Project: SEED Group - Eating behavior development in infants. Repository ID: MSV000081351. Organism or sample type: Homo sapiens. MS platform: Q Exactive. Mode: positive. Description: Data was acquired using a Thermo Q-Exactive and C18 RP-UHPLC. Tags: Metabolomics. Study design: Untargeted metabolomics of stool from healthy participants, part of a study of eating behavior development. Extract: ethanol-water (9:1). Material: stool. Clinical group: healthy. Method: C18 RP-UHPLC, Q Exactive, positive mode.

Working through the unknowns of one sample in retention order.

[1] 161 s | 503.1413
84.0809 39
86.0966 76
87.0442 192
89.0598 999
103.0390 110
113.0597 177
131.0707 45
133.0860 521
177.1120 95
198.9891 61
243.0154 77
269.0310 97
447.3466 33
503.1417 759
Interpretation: By mass alone: 103.0390 C4H7O3+, 89.0598 C4H9O2+, 87.0442 C4H7O2+, 86.0966 C5H12N+. Commonly read as 89.0598 (polyethylene glycol unit), though other structures fit.

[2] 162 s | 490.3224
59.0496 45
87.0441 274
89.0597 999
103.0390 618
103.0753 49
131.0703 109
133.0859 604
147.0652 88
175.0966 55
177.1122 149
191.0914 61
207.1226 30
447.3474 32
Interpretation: Assigned ions: 177.1122 C8H17O4+, 147.0652 C6H11O4+, 131.0703 C6H11O3+, 103.0390 C4H7O3+, 89.0597 C4H9O2+, 87.0441 C4H7O2+. Tentatively COCCOCCOCCOCCOCCOCCOCCOCCOCCOCCO (C21H44O11, [M+NH4]+). Class: Organooxygen compounds.
Ranked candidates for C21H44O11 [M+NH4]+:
  COCCOCCOCCOCCOCCOCCOCCOCCOCCOCCO (53%)
  not listed (47%)

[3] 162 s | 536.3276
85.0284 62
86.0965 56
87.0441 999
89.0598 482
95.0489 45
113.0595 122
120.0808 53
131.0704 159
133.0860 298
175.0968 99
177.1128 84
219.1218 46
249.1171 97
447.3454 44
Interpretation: Peaks explained: 131.0704 C6H11O3+, 89.0598 C4H9O2+, 87.0441 C4H7O2+. C22H50NO13+; most likely C22H46O13 as [M+NH4]+. No structure assigned.

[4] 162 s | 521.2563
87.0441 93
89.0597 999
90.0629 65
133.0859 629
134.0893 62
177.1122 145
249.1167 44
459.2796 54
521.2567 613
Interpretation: C22H42NaO12+; most likely C22H42O12 as [M+Na]+. No structure assigned. Another ion of the same compound would help confirm this.

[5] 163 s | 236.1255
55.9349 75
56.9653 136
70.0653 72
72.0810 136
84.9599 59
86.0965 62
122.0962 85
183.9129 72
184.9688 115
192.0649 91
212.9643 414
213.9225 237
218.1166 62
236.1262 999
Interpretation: The ion is C11H19NNaO3+. Another ion of the same compound would help confirm this.

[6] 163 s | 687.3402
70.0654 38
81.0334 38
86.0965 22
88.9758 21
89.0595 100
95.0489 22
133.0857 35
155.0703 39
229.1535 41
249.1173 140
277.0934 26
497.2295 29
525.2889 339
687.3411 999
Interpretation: Precursor loses C6H10O5 to 525.2889. By mass alone: 155.0703 C8H11O3+, 89.0595 C4H9O2+, 86.0965 C5H12N+, 70.0654 C4H8N+. Commonly read as 89.0595 (polyethylene glycol unit), though other structures fit.

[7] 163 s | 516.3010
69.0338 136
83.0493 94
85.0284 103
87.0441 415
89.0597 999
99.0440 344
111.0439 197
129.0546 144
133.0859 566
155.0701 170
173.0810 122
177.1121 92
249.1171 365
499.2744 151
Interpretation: Precursor loses NH3 to 499.2744. Fragments: 111.0439 C6H7O2+, 99.0440 C5H7O2+, 89.0597 C4H9O2+, 87.0441 C4H7O2+. Ion formula probably C22H46NO12+.
Ranked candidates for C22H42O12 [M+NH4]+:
  OCCOCCOCCOCCOC1COC2C(OCCOCCOCCOCCO)COC12 (28%)
  O=C(CCCCC(=O)OCCOCCOCCOCCO)OCCOCCOCCOCCO (6%)
  OCCOCCOCCOCCOCCOC1COC2C(OCCOCCOCCO)COC12 (in silico) (3%)
  not listed (63%)

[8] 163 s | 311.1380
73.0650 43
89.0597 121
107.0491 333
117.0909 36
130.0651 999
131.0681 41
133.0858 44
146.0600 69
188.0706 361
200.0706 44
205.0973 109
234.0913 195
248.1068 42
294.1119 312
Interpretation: Precursor loses NH3 to 294.1119. Peaks explained: 188.0706 C11H10NO2+, 130.0651 C9H8N+, 107.0491 C7H7O+. Tentatively O=C(O)C(Cc1c[nH]c2ccccc12)NCc1ccc(O)cc1 or a related isomer (C18H18N2O3, [M+H]+).
Ranked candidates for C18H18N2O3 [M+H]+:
  O=C(O)C(Cc1c[nH]c2ccccc12)NCc1ccc(O)cc1 (31%)
  not listed (69%)
